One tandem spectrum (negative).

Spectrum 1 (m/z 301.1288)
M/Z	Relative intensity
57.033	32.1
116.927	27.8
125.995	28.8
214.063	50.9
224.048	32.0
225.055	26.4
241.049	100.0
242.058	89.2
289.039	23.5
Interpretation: Best ion formula, uncertain: C14H21O7-. Much of the strong signal is not assigned to this ion.
